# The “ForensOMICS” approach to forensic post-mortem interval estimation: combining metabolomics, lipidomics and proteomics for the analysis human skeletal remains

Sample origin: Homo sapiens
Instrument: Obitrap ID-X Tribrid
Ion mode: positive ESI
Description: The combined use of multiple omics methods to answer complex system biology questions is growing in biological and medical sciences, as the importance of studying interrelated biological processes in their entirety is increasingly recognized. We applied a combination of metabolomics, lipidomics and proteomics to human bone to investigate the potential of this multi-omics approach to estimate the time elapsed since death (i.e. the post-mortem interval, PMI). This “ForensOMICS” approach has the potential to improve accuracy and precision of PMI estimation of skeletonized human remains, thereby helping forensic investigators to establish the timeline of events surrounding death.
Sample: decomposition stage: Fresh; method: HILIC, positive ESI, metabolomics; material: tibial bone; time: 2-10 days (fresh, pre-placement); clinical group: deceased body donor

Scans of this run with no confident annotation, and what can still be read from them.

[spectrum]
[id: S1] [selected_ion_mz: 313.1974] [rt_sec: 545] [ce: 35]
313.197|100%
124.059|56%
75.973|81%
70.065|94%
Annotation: C13H25N6O3+; most likely C13H24N6O3 as [M+H]+. No structure assigned. Likely class: Carboxylic acids and derivatives. This scan alone may not settle the call.
Possible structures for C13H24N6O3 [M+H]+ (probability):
  NC(=O)C1CCCN1C(=O)CNC(=O)CCCCN=C(N)N (in silico), p=0.17
  something else, p=0.83
Assigned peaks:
  313.197: C13H25N6O3+ precursor
  70.065: C4H8N+

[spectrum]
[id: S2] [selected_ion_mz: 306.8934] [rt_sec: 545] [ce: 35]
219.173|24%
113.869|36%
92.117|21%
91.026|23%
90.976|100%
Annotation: Likely inorganic or metal-containing ion. This scan alone may not settle the call.

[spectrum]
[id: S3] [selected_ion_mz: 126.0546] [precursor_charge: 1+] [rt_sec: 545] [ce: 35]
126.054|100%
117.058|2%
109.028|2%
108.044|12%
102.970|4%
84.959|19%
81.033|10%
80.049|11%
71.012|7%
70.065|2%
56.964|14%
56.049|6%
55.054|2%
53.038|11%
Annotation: C6H8NO2+; most likely C6H7NO2 as [M+H]+. No structure assigned.
Possible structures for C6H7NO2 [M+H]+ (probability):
  7-methyl-4H-1,4-oxazepin-5-one, CC1=CC(=O)NC=CO1, p=0.09
  2-methyl-4H-1,4-oxazepin-5-one, CC1=CNC(=O)C=CO1, p=0.06
  Cc1occc(=O)c1N (in silico), p=0.04
  2-methyl-1,4-oxazepin-6-ol, CC1=CN=CC(O)=CO1, p=0.03
  Cc1c(N)occc1=O (in silico), p=0.03
  something else, p=0.75
Assigned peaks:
  126.054: C6H8NO2+ precursor
  109.028: C6H5O2+ loss of NH3
  108.044: C6H6NO+ loss of H2O
  81.033: C5H5O+ loss of CH3NO
  80.049: C5H6N+ loss of CH2O2
  71.012: C3H3O2+ loss of C3H5N
  70.065: C4H8N+ loss of C2O2
  56.049: C3H6N+ loss of C3H2O2
  55.054: C4H7+ loss of C2HNO2
  53.038: C4H5+ loss of C2H3NO2

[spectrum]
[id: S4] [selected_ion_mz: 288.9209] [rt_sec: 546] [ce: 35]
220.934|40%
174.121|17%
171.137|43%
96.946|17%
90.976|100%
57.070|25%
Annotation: No annotation.

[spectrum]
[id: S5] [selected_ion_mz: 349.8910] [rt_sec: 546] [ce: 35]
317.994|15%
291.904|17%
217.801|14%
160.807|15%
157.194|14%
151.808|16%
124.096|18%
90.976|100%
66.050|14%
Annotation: Likely inorganic or metal-containing ion.

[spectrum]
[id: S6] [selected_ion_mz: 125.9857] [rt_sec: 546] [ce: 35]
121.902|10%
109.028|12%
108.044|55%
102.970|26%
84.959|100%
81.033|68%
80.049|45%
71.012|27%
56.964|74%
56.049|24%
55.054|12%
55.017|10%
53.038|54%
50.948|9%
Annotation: Unassigned. The spectrum may be mixed.

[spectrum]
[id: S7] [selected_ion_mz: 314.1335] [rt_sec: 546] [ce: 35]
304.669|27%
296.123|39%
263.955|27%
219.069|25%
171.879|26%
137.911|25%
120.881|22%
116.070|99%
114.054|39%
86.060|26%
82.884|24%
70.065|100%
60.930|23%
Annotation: Best ion formula, uncertain: C13H20N3O6+. This scan alone may not settle the call.
Assigned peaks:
  296.123: C13H18N3O5+ loss of H2O
  116.070: C5H10NO2+ loss of C8H10N2O4
  114.054: C5H8NO2+
  86.060: C4H8NO+
  70.065: C4H8N+

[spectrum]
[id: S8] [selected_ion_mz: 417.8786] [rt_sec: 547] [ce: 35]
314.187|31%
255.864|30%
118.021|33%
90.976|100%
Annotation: Likely inorganic or metal-containing ion. This scan alone may not settle the call.

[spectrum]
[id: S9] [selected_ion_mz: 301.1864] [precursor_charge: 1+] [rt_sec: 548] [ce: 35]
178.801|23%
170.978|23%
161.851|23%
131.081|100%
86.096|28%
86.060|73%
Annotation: C13H25N4O4+; most likely C13H24N4O4 as [M+H]+. No structure assigned. Likely class: Carboxylic acids and derivatives. This scan alone may not settle the call.
Possible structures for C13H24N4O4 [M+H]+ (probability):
  CC(C)CC(N)C(=O)NCC(=O)N1CC(O)CC1C(N)=O (in silico), p=0.13
  CCC(C)C(N)C(=O)NCC(=O)N1CC(O)CC1C(N)=O (in silico), p=0.07
  something else, p=0.80
Assigned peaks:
  131.081: C5H11N2O2+ loss of C8H14N2O2
  86.096: C5H12N+
  86.060: C4H8NO+

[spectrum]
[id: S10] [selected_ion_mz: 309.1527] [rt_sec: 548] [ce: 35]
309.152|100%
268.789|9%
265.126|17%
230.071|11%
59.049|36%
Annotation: C12H22N4NaO4+; most likely C12H22N4O4 as [M+Na]+. No structure assigned. This scan alone may not settle the call. The spectrum may be mixed.
Assigned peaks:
  309.152: C12H22N4NaO4+ precursor
  265.126: C10H18N4NaO3+ loss of C2H4O
  59.049: C3H7O+

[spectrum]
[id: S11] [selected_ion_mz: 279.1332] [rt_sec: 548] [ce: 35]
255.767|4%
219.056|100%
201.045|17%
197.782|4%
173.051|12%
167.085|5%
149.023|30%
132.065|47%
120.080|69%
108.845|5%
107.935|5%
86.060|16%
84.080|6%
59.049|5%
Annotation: C14H19N2O4+; most likely C14H18N2O4 as [M+H]+. No structure assigned. Likely class: Carboxylic acids and derivatives. The spectrum may be mixed.
Possible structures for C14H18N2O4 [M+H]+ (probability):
  NC(Cc1ccccc1)C(=O)N1CC(O)CC1C(=O)O, p=0.56
  something else, p=0.44
Assigned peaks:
  167.085: C13H11+ loss of CH8N2O4
  149.023: C8H5O3+ loss of C6H14N2O
  132.065: C5H10NO3+ loss of C9H9NO
  120.080: C8H10N+ loss of C6H9NO4
  86.060: C4H8NO+ loss of C10H11NO3
  84.080: C5H10N+ loss of C9H9NO4
  59.049: C3H7O+

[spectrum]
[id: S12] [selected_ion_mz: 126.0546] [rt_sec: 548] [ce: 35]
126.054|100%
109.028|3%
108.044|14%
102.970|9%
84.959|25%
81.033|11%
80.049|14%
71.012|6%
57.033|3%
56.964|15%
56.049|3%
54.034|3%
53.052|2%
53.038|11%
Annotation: The ion is C6H8NO2+. Possibly formed in the source.
Assigned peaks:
  126.054: C6H8NO2+ precursor
  109.028: C6H5O2+ loss of NH3
  108.044: C6H6NO+ loss of H2O
  81.033: C5H5O+ loss of CH3NO
  80.049: C5H6N+ loss of CH2O2
  71.012: C3H3O2+ loss of C3H5N
  57.033: C3H5O+ loss of C3H3NO
  56.049: C3H6N+ loss of C3H2O2
  54.034: C3H4N+ loss of C3H4O2
  53.038: C4H5+ loss of C2H3NO2

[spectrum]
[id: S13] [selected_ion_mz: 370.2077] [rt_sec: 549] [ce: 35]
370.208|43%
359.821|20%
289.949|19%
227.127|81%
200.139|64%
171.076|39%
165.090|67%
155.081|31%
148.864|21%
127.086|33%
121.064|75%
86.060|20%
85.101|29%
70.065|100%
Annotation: No annotation. The spectrum may be mixed.

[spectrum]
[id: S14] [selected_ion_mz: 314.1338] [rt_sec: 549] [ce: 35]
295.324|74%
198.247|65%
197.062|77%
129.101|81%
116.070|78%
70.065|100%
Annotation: Best ion formula, uncertain: C13H20N3O6+. This scan alone may not settle the call. The spectrum may be mixed.
Assigned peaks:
  129.101: C6H13N2O+ loss of C7H7NO5
  116.070: C5H10NO2+ loss of C8H10N2O4
  70.065: C4H8N+

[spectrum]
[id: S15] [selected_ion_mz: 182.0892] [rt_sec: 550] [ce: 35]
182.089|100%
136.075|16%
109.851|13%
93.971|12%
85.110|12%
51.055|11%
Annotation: The ion is C6H13N3NaO2+. This ion alone may not settle the call.

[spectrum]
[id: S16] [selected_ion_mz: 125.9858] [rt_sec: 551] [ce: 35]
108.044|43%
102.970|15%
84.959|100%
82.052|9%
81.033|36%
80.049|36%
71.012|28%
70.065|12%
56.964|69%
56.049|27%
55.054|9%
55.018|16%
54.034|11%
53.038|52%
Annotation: No annotation. The spectrum may be mixed.

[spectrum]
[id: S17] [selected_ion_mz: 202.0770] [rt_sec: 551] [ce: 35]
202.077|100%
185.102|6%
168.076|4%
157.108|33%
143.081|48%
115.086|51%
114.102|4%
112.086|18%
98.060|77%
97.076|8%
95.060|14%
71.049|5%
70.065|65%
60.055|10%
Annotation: Unassigned. The spectrum may be mixed.

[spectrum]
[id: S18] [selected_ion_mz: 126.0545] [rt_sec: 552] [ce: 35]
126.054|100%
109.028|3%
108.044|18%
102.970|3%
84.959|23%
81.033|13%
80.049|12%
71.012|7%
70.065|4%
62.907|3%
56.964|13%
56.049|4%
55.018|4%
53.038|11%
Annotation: The ion is C6H8NO2+. Possibly formed in the source.
Assigned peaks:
  126.054: C6H8NO2+ precursor
  109.028: C6H5O2+ loss of NH3
  108.044: C6H6NO+ loss of H2O
  81.033: C5H5O+ loss of CH3NO
  80.049: C5H6N+ loss of CH2O2
  71.012: C3H3O2+ loss of C3H5N
  70.065: C4H8N+ loss of C2O2
  56.049: C3H6N+ loss of C3H2O2
  55.018: C3H3O+ loss of C3H5NO
  53.038: C4H5+ loss of C2H3NO2

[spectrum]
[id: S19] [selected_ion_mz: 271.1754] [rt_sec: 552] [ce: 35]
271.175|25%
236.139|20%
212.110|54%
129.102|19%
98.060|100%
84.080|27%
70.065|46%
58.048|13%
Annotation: C12H23N4O3+; most likely C12H22N4O3 as [M+H]+. No structure assigned.
Possible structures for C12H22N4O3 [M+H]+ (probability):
  NCCCCC(NC(=O)C1CCCN1C=O)C(N)=O (in silico), p=0.20
  something else, p=0.80
Assigned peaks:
  271.175: C12H23N4O3+ precursor
  236.139: C12H18N3O2+ loss of H2O + NH3
  129.102: C6H13N2O+ loss of C6H10N2O2
  98.060: C5H8NO+ loss of C7H15N3O2
  84.080: C5H10N+ loss of C7H13N3O3
  70.065: C4H8N+

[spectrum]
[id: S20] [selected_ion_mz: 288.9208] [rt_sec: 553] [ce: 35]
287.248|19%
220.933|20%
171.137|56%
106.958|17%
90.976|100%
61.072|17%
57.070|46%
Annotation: Not annotated.

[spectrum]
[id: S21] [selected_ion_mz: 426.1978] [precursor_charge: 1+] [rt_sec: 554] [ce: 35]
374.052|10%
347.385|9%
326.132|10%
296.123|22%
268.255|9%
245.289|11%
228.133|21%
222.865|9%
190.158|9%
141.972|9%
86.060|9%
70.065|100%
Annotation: Unknown.

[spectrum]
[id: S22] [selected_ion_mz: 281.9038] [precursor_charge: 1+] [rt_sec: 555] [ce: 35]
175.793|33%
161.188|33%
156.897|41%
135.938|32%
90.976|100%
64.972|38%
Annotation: Likely inorganic or metal-containing ion.

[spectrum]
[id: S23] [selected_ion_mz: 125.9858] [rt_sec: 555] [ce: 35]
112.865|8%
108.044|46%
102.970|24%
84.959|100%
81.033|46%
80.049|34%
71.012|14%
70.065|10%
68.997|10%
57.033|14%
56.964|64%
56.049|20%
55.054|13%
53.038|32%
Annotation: No confident match or formula. The spectrum may be mixed.

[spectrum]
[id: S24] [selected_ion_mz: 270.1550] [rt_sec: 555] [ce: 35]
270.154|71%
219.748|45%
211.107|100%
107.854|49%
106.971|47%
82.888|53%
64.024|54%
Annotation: The ion is C11H20N5O3+. This scan alone may not settle the call. Much of the strong signal is not assigned to this ion.

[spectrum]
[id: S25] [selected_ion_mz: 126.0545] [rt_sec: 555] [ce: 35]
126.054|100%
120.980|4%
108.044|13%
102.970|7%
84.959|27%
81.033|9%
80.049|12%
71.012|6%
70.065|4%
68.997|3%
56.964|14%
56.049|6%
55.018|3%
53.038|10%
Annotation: The ion is C6H8NO2+. Possibly formed in the source.
Assigned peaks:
  126.054: C6H8NO2+ precursor
  108.044: C6H6NO+ loss of H2O
  81.033: C5H5O+ loss of CH3NO
  80.049: C5H6N+ loss of CH2O2
  71.012: C3H3O2+ loss of C3H5N
  70.065: C4H8N+ loss of C2O2
  68.997: C3HO2+ loss of C3H7N
  56.049: C3H6N+ loss of C3H2O2
  55.018: C3H3O+ loss of C3H5NO
  53.038: C4H5+ loss of C2H3NO2

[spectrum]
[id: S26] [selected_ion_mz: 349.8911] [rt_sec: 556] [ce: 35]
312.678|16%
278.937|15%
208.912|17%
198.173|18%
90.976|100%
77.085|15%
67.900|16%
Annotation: Likely inorganic or metal-containing ion.

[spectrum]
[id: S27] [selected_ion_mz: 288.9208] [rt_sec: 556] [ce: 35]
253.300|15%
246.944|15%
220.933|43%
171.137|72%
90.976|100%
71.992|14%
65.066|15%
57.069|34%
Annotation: Unknown.

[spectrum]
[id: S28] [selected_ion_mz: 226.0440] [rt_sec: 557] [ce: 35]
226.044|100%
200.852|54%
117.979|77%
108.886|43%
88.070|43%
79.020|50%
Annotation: Likely inorganic or metal-containing ion.

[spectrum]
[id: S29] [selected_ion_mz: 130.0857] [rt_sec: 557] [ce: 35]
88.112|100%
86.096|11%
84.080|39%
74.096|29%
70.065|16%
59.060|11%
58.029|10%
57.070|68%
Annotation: C6H12NO2+; most likely C6H11NO2 as [M+H]+. No structure assigned. This scan alone may not settle the call. The spectrum may be mixed.
Possible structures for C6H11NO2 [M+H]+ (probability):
  2-iminohexanoic acid, CCCCC(=N)C(=O)O, p=0.04
  2-imino-3-methylpentanoic acid, CCC(C)C(=N)C(=O)O, p=0.03
  Pipecolic acid, O=C(O)C1CCCCN1, p=0.03
  something else, p=0.90
Assigned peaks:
  86.096: C5H12N+ loss of CO2
  84.080: C5H10N+ loss of CH2O2
  74.096: C4H12N+ loss of C2O2
  70.065: C4H8N+ loss of C2H4O2
  58.029: C2H4NO+ loss of C4H8O
  57.070: C4H9+ loss of C2H3NO2
